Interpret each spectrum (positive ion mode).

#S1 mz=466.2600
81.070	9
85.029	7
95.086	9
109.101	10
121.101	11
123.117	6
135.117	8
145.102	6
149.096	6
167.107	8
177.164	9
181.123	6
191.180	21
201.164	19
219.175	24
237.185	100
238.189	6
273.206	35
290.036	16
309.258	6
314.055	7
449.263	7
Small ions: 149.096 C10H13O+, 135.117 C10H15+, 123.117 C9H15+, 121.101 C9H13+, 109.101 C8H13+, 95.086 C7H11+, 85.029 C4H5O2+, 81.070 C6H9+. Ranked ion formulas (unconfirmed): C28H36NO5+, score 0.59. Top candidate: [M+H]+ of C28H35NO5. Elutes at 248 s.

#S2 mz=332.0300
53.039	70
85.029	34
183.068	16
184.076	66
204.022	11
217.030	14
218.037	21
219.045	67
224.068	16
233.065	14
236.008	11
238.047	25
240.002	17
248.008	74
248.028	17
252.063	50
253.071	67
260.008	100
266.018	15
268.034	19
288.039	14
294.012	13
Mass differences fit HPO3 to 252.063. Small ions: 85.029 C4H5O2+, 53.039 C4H5+. Ranked ion formulas (unconfirmed): C17H9ClF2NO2+, score 0.46. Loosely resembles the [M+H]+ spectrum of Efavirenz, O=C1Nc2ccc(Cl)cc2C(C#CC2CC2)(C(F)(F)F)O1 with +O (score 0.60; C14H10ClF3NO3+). Elutes at 249 s.

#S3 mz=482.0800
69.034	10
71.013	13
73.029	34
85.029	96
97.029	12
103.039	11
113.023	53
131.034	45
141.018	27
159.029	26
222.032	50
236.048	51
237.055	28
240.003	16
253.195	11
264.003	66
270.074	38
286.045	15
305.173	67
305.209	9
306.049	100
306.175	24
Mass differences fit C6H8O6 to 306.049. Small ions: 113.023 C5H5O3+, 103.039 C4H7O3+, 97.029 C5H5O2+, 85.029 C4H5O2+, 73.029 C3H5O2+, 71.013 C3H3O2+, 69.034 C4H5O+. Elutes at 251 s.

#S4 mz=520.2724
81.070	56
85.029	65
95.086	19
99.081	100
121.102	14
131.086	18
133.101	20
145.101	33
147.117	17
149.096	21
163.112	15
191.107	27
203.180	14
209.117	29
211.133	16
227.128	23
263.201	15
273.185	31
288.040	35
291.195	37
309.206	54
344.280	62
Small ions: 149.096 C10H13O+, 145.101 C11H13+, 133.101 C10H13+, 131.086 C10H11+, 99.081 C6H11O+, 95.086 C7H11+, 85.029 C4H5O2+, 81.070 C6H9+. Ranked ion formulas (unconfirmed): C28H42NO6S+, score 0.21. Elutes at 251 s.

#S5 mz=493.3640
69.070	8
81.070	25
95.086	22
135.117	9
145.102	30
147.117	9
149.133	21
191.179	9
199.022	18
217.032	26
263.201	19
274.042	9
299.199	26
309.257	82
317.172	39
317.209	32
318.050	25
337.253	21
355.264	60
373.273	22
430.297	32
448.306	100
Mass differences fit C2H7N to 448.306. Best ion formula, uncertain: C28H49N2O5+. Elutes at 252 s.

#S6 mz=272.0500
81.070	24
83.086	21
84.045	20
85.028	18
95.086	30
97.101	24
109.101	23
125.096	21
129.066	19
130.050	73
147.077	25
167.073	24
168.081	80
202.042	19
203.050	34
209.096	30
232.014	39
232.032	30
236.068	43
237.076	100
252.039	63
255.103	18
Small ions: 147.077 C5H11N2O3+, 130.050 C5H8NO3+, 129.066 C5H9N2O2+, 85.028 C4H5O2+, 84.045 C4H6NO+. Elutes at 254 s.

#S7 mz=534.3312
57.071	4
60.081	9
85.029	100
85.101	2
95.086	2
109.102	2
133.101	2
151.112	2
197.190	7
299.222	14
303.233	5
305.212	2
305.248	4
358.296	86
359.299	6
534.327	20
Small ions: 85.029 C4H5O2+, 60.081 C3H10N+. Elutes at 262 s.

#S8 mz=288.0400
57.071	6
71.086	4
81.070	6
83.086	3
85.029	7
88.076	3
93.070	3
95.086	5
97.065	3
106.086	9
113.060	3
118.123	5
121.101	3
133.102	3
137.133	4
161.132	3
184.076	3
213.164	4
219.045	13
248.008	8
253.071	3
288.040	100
Best ion formula, uncertain: C13H12ClNNaO3+. Elutes at 264 s.

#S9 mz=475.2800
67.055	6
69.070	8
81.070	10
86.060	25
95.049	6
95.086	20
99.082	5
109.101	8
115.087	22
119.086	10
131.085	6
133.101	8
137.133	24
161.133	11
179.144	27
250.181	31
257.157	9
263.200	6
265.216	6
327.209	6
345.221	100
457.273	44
Small ions: 161.133 C12H17+, 137.133 C10H17+, 119.086 C9H11+, 115.087 C5H11N2O+, 109.101 C8H13+, 95.086 C7H11+, 86.060 C4H8NO+, 81.070 C6H9+. Elutes at 270 s.

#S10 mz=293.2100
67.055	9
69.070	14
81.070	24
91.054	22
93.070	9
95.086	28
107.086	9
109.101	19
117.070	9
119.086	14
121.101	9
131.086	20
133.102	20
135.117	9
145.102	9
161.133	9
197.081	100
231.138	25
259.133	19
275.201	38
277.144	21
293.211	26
Best ion formula, uncertain: C18H29O3+. A better scan would help confirm this. Elutes at 270 s.

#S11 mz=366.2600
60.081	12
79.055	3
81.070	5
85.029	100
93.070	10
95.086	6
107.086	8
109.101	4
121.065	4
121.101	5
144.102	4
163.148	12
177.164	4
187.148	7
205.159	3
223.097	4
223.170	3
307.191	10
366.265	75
Small ions: 163.148 C12H19+, 107.086 C8H11+, 95.086 C7H11+, 93.070 C7H9+, 85.029 C4H5O2+, 81.070 C6H9+, 60.081 C3H10N+. Ranked ion formulas (unconfirmed): C16H36N3O6+, score 0.26. Elutes at 273 s.

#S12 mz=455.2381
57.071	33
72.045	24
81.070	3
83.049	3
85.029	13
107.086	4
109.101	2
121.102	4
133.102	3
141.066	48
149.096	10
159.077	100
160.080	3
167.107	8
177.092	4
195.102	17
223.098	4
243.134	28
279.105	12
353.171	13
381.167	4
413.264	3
Small ions: 159.077 C6H11N2O3+, 149.096 C10H13O+, 141.066 C6H9N2O2+, 85.029 C4H5O2+, 72.045 C3H6NO+, 57.071 C4H9+. Ranked ion formulas (unconfirmed): C22H35N2O8+, score 0.14. Elutes at 273 s.

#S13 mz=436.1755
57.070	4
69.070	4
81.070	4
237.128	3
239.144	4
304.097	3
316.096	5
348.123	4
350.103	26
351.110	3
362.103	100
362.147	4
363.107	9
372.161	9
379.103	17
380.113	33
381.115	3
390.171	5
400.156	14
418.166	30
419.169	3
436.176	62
Mass differences fit H2O to 418.166, C4H8 to 380.113. Likely formula C25H25NO6 ([M+H]+, ion C25H26NO6+). Elutes at 278 s.

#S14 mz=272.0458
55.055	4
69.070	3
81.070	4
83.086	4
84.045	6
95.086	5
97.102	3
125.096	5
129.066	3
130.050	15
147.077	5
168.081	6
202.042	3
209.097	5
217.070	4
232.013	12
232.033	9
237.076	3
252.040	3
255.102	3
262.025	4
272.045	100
Mass differences fit HF to 252.040. Ion formula C13H10ClF3N+; adduct and structure open. Possibly formed in the source. Elutes at 281 s.

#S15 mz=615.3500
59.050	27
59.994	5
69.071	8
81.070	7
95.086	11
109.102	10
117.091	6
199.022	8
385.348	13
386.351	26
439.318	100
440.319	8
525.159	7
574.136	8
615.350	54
Mass differences fit C6H8O6 to 439.318. [M+Na]+ of C33H52O9; a weak lead is C=C1CCC(O)CC1=CC=C1CCCC2(C)C1CCC2C(C)CCC(OC1OC(C(=O)O)C(O)C(O)C1O)C(C)(C)O or something close to it. Elutes at 282 s.
Chance of each structure for C33H52O9 [M+Na]+: 34% C=C1CCC(O)CC1=CC=C1CCCC2(C)C1CCC2C(C)CCC(OC1OC(C(=O)O)C(O)C(O)C1O)C(C)(C)O | 66% not listed

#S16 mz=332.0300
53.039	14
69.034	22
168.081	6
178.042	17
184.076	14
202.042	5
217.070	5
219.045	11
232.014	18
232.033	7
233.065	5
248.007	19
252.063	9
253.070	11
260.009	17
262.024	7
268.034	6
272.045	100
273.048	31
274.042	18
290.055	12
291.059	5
[M+H]+ of C14H9ClF3NO3; a weak lead is 8-hydroxyefavirenz, O=C1Nc2c(O)cc(Cl)cc2C(C#CC2CC2)(C(F)(F)F)O1 or something close to it. Elutes at 292 s.
Chance of each structure for C14H9ClF3NO3 [M+H]+: 35% 8-hydroxyefavirenz, O=C1Nc2c(O)cc(Cl)cc2C(C#CC2CC2)(C(F)(F)F)O1 | 22% O=C1Nc2cc(O)c(Cl)cc2C(C#CC2CC2)(C(F)(F)F)O1 | 43% not listed

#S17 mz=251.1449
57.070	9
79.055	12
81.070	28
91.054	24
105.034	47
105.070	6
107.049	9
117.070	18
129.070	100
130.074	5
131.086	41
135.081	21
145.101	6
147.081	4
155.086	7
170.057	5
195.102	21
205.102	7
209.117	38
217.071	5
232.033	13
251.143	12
Likely formula C18H18O ([M+H]+, ion C18H19O+). Elutes at 293 s.

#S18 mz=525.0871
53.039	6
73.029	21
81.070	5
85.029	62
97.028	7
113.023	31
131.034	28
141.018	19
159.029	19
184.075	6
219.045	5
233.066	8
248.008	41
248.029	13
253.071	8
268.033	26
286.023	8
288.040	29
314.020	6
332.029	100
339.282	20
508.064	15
Small ions: 113.023 C5H5O3+, 85.029 C4H5O2+, 81.070 C6H9+, 73.029 C3H5O2+, 53.039 C4H5+. Elutes at 295 s.

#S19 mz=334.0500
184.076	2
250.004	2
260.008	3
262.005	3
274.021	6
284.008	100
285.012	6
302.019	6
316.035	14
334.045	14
Ranked ion formulas (unconfirmed): C8H11F3N3O8+, score 0.99. Top candidate: [M+H]+ of C8H10F3N3O8. Elutes at 295 s.

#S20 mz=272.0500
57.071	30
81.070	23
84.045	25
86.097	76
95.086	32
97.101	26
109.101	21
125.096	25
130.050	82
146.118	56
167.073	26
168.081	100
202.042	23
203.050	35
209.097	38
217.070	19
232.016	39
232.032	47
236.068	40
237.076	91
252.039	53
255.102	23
Small ions: 130.050 C5H8NO3+, 84.045 C4H6NO+, 57.071 C4H9+. Elutes at 303 s.

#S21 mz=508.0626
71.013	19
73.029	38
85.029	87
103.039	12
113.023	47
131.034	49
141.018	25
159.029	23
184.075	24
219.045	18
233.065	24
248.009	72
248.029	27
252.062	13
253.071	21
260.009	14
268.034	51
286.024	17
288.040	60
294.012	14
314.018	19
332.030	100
Mass differences fit C6H8O6 to 332.030. Likely formula C20H17ClF3NO9 ([M+H]+, ion C20H18ClF3NO9+). Elutes at 306 s.
Chance of each structure for C20H17ClF3NO9 [M+H]+: 47% O=C1Nc2c(OC3OC(C(=O)O)C(O)C(O)C3O)cc(Cl)cc2C(C#CC2CC2)(C(F)(F)F)O1 | 3% O=C1Nc2cc(OC3OC(C(=O)O)C(O)C(O)C3O)c(Cl)cc2C(C#CC2CC2)(C(F)(F)F)O1 (in silico) | 50% not listed

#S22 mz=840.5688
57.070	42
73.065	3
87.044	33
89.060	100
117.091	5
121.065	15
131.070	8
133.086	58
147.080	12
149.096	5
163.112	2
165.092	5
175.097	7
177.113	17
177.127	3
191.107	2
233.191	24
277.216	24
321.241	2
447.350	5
Likely formula C42H78O15 ([M+NH4]+, ion C42H82NO15+). Elutes at 311 s.
Chance of each structure for C42H78O15 [M+NH4]+: 30% Triton X-100.14, CC(C)(C)CC(C)(C)c1ccc(OCCOCCOCCOCCOCCOCCOCCOCCOCCOCCOCCOCCOCCOCCO)cc1 | 15% CCCCCCCCc1ccc(OCCOCCOCCOCCOCCOCCOCCOCCOCCOCCOCCOCCOCCOCCO)cc1 | 55% not listed

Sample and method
Organism or sample type: Homo sapiens
MS platform: Q Exactive
Sample: extract: methanol; method: C18 positive ESI, Q Exactive; material: urine; clinical group: healthy
Dataset: Amerindians UrbanizationGradient
Accession: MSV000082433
